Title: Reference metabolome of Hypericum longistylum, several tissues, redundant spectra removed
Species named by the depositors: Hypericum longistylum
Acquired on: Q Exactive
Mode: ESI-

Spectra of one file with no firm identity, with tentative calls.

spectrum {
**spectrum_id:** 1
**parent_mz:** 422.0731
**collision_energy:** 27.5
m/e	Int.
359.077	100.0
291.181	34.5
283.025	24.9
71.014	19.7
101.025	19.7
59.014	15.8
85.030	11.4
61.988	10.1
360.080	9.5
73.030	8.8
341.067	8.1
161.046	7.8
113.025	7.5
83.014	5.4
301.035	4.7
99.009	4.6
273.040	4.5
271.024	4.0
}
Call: By mass alone: 161.046 C6H9O5-, 113.025 C5H5O3-, 101.025 C4H5O3-, 85.030 C4H5O2-, 83.014 C4H3O2-, 73.030 C3H5O2-, 71.014 C3H3O2-, 59.014 C2H3O2-.

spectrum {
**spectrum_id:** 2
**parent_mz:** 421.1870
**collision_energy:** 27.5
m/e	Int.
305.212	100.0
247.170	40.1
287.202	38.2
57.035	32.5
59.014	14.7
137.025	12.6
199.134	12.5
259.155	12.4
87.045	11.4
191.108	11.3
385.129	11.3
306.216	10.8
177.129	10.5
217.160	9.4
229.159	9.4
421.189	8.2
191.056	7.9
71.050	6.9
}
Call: Ranked ion formulas (unconfirmed): C22H29O8- 0.88. If right, neutral C22H30O8, [M-H]-. Assuming C22H29O8-: assigned ions: 305.212 C19H29O3-, 287.202 C19H27O2-, 259.155 C13H23O5-, 247.170 C16H23O2-, 229.159 C16H21O-, 217.160 C15H21O-, 199.134 C11H19O3-, 191.108 C12H15O2-, 191.056 C7H11O6-, 177.129 C12H17O-, 137.025 C7H5O3-, 87.045 C4H7O2-, 71.050 C4H7O-, 59.014 C2H3O2-, 57.035 C3H5O-.

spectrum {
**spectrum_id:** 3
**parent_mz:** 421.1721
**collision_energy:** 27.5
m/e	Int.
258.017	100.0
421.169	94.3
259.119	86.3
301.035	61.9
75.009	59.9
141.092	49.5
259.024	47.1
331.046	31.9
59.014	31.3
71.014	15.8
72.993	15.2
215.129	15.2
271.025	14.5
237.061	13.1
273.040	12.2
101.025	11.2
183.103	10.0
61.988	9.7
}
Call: By mass alone: 141.092 C8H13O2-, 101.025 C4H5O3-, 75.009 C2H3O3-, 72.993 C2HO3-, 71.014 C3H3O2-, 59.014 C2H3O2-. Ranked ion formulas (unconfirmed): C19H25N4O7- 0.26.

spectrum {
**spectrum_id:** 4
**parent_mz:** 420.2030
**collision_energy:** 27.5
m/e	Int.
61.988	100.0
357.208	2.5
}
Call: Ion formula probably C22H30NO7-. Confidence 0.68.

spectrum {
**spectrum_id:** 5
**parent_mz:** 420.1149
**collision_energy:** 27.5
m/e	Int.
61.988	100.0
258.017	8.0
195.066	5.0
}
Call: Ranked ion formulas (unconfirmed): C16H22NO12- 0.88.

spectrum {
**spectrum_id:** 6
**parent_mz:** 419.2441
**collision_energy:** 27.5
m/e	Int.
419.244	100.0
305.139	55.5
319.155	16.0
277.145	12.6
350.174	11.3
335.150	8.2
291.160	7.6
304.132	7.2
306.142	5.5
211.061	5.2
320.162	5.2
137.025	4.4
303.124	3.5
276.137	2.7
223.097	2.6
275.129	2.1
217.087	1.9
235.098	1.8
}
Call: Ion formula probably C24H35O6-. Confidence 0.77.
Peaks: 137.025 = C7H5O3-; 211.061 = C10H11O5-; 277.145 = C16H21O4-; 291.160 = C17H23O4-; 303.124 = C17H19O5-; 304.132 = C17H20O5-•; 305.139 = C17H21O5-; 319.155 = C18H23O5-; 335.150 = C18H23O6- loss of C6H12; 350.174 = C19H26O6-•; 419.244 = precursor

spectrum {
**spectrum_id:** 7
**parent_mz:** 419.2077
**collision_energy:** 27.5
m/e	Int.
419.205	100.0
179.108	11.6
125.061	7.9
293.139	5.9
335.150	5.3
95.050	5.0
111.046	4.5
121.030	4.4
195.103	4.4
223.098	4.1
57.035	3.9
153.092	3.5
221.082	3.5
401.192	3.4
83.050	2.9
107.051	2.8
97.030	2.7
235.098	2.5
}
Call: Ranked ion formulas (unconfirmed): C23H31O7- 0.84. Assuming C23H31O7-: peaks explained: 335.150 C18H23O6-, 293.139 C16H21O5-, 235.098 C13H15O4-, 223.098 C12H15O4-, 221.082 C12H13O4-, 195.103 C11H15O3-, 179.108 C11H15O2-, 153.092 C9H13O2-, 125.061 C7H9O2-, 121.030 C7H5O2-, 111.046 C6H7O2-, 107.051 C7H7O-, 97.030 C5H5O2-, 95.050 C6H7O-, 83.050 C5H7O-, 57.035 C3H5O-.

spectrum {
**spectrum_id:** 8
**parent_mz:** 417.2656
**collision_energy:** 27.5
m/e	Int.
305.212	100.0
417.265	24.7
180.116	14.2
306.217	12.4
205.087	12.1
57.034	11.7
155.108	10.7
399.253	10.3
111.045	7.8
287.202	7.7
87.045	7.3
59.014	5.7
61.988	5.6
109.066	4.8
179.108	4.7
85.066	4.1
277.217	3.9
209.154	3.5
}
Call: Ion formula probably C25H37O5-. Confidence 0.60.
Peaks: 57.034 = C3H5O-; 59.014 = C2H3O2-; 85.066 = C5H9O-; 87.045 = C4H7O2-; 109.066 = C7H9O-; 111.045 = C6H7O2-; 155.108 = C9H15O2-; 179.108 = C11H15O2-; 180.116 = C11H16O2-•; 205.087 = C12H13O3-; 287.202 = C19H27O2-; 305.212 = C19H29O3-; 399.253 = C25H35O4- loss of H2O; 417.265 = precursor

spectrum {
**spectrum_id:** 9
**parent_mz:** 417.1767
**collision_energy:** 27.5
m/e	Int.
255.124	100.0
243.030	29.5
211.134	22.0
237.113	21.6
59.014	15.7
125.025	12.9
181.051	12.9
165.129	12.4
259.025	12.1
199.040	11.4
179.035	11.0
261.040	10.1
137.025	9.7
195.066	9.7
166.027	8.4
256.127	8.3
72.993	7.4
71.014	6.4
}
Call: Ion C19H29O10-, likely [M-H]- of C19H30O10; structure open. Confidence 0.79.
Peaks: 59.014 = C2H3O2-; 71.014 = C3H3O2-; 72.993 = C2HO3-; 125.025 = C6H5O3-; 137.025 = C7H5O3-; 165.129 = C11H17O-; 179.035 = C9H7O4-; 181.051 = C9H9O4-; 195.066 = C10H11O4-; 199.040 = C12H7O3-; 211.134 = C12H19O3-; 237.113 = C13H17O4-; 255.124 = C13H19O5-

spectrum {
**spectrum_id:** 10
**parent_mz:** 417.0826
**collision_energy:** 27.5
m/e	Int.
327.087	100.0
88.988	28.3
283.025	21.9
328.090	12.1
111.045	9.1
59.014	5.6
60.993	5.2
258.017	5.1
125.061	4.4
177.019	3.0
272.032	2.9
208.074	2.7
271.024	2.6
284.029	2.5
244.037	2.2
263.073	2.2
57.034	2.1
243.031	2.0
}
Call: Ion formula probably C20H17O10-. Confidence 0.82.
Peaks: 59.014 = C2H3O2-; 60.993 = CHO3-; 88.988 = C2HO4-; 111.045 = C6H7O2-; 125.061 = C7H9O2-; 327.087 = C18H15O6- loss of C2H2O4

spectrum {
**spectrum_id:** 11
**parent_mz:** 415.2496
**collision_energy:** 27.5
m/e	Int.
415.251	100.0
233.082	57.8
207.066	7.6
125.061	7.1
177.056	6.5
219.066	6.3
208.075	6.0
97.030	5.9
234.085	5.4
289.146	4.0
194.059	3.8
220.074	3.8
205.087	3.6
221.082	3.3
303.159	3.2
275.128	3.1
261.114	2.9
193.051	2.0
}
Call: Ion formula probably C25H35O5-. Confidence 0.62.
Peaks: 97.030 = C5H5O2-; 125.061 = C7H9O2-; 177.056 = C10H9O3-; 205.087 = C12H13O3-; 207.066 = C11H11O4-; 208.075 = C11H12O4-•; 219.066 = C12H11O4-; 221.082 = C12H13O4-; 233.082 = C13H13O4-; 261.114 = C15H17O4-; 289.146 = C17H21O4-; 303.159 = C18H23O4-; 415.251 = precursor

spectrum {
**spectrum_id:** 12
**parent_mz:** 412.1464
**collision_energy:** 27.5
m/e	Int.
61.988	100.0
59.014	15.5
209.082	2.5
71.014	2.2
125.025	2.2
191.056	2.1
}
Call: By mass alone: 59.014 C2H3O2-. Ranked ion formulas (unconfirmed): C15H26NO12- 0.80.

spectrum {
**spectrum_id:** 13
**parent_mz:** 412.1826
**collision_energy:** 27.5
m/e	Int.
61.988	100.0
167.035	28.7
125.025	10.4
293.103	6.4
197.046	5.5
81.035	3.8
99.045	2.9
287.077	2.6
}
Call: Ranked ion formulas (unconfirmed): C16H30NO11- 0.89; C17H34NO6S2- 0.09. Assuming C16H30NO11-: fragment formulas: 293.103 C15H17O6-, 197.046 C9H9O5-, 167.035 C8H7O4-, 125.025 C6H5O3-.

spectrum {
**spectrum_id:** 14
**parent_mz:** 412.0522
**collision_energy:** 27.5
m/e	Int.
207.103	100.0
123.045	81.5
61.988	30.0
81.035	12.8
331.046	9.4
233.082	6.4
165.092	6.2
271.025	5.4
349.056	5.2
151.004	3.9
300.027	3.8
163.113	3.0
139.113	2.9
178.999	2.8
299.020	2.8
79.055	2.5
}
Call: By mass alone: 123.045 C7H7O2-, 81.035 C5H5O-.

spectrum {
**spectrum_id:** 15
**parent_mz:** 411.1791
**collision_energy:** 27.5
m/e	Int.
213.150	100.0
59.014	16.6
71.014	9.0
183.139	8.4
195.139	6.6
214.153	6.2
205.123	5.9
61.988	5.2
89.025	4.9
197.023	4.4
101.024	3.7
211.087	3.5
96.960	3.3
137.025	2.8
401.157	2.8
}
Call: By mass alone: 71.014 C3H3O2-, 59.014 C2H3O2-.

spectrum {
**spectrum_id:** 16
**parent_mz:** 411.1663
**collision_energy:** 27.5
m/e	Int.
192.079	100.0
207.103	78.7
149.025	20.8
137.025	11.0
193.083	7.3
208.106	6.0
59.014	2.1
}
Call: Ion C20H27O9-, likely [M-H]- of C20H28O9; structure open. Confidence 0.78.
Peaks: 137.025 = C7H5O3-; 149.025 = C8H5O3-; 192.079 = C11H12O3-•; 207.103 = C12H15O3-

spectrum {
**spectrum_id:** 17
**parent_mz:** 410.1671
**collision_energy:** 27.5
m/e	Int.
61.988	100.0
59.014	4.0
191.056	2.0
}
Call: Ranked ion formulas (unconfirmed): C16H28NO11- 0.81.

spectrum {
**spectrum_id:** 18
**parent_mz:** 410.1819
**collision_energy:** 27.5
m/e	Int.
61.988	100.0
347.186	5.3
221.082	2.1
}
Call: Ion formula probably C20H28NO8-. Confidence 0.53.

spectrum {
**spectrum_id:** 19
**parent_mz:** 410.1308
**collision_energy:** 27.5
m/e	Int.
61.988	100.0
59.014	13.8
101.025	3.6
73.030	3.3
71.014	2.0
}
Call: By mass alone: 59.014 C2H3O2-. Ranked ion formulas (unconfirmed): C15H24NO12- 0.77.

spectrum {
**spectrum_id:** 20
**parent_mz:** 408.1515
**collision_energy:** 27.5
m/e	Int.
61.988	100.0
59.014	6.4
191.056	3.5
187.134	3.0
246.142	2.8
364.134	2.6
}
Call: By mass alone: 59.014 C2H3O2-.

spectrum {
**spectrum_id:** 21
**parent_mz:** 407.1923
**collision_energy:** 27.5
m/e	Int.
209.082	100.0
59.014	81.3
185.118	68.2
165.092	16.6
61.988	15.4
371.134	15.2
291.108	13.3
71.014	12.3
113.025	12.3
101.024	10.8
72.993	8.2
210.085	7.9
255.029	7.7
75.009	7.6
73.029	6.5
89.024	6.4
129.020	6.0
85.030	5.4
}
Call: Ion formula probably C18H31O10-. Confidence 0.78.
Peaks: 59.014 = C2H3O2-; 71.014 = C3H3O2-; 72.993 = C2HO3-; 73.029 = C3H5O2-; 75.009 = C2H3O3-; 85.030 = C4H5O2-; 89.024 = C3H5O3-; 101.024 = C4H5O3-; 113.025 = C5H5O3-; 129.020 = C5H5O4-; 165.092 = C10H13O2-; 185.118 = C10H17O3-; 209.082 = C11H13O4-; 291.108 = C12H19O8-

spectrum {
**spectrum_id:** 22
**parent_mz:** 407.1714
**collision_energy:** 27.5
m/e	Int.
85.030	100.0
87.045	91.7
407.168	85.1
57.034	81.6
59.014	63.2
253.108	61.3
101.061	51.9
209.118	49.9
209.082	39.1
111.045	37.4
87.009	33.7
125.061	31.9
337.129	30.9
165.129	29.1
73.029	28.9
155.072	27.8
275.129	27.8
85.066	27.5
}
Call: Ion formula probably C21H27O8-. Confidence 0.87.
Peaks: 57.034 = C3H5O-; 59.014 = C2H3O2-; 73.029 = C3H5O2-; 85.030 = C4H5O2-; 85.066 = C5H9O-; 87.009 = C3H3O3-; 87.045 = C4H7O2-; 101.061 = C5H9O2-; 111.045 = C6H7O2-; 125.061 = C7H9O2-; 155.072 = C8H11O3-; 165.129 = C11H17O-; 209.082 = C11H13O4-; 209.118 = C12H17O3-; 253.108 = C13H17O5-; 275.129 = C16H19O4-; 337.129 = C17H21O7- loss of C4H6O; 407.168 = precursor

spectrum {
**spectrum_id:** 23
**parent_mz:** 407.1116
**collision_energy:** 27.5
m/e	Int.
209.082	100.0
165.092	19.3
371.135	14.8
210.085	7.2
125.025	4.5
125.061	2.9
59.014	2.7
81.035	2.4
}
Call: Ion C17H24ClO9-, likely [M+Cl]- of C17H24O9; structure open. Class: Organooxygen compounds. Confidence 1.00.
Peaks: 125.025 = C6H5O3-; 165.092 = C10H13O2-; 209.082 = C11H13O4-; 371.135 = C17H23O9- loss of HCl
Ranked candidates for C17H24O9 [M+Cl]-: 1-[(pentanoyl)-phloroglucinyl]-glucopyranoside, CCCCC(=O)c1c(O)cc(O)cc1OC1OC(CO)C(O)C(O)C1O: 24%; multifidol glucoside, CCC(C)C(=O)c1c(O)cc(O)cc1OC1OC(CO)C(O)C(O)C1O: 3%; not listed: 73%

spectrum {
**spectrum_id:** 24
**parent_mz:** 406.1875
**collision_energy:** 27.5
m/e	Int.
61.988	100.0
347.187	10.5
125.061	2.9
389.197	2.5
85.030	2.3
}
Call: Ranked ion formulas (unconfirmed): C21H28NO7- 0.69.

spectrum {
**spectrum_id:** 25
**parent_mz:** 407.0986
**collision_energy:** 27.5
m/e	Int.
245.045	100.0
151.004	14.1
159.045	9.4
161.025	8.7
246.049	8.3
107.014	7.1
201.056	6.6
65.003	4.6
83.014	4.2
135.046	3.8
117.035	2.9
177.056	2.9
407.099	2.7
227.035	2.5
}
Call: [M-H]- of C19H20O10; a weak lead is O=C(c1cccc(O)c1)c1c(O)cc(O)cc1OC1OC(CO)C(O)C(O)C1O or something close to it. Class: Organooxygen compounds. Confidence 0.52.
Peaks: 65.003 = C4HO-; 83.014 = C4H3O2-; 159.045 = C10H7O2-; 161.025 = C9H5O3-; 201.056 = C12H9O3-; 245.045 = C13H9O5-; 407.099 = precursor
Ranked candidates for C19H20O10 [M-H]-: O=C(c1cccc(O)c1)c1c(O)cc(O)cc1OC1OC(CO)C(O)C(O)C1O: 10%; not listed: 90%
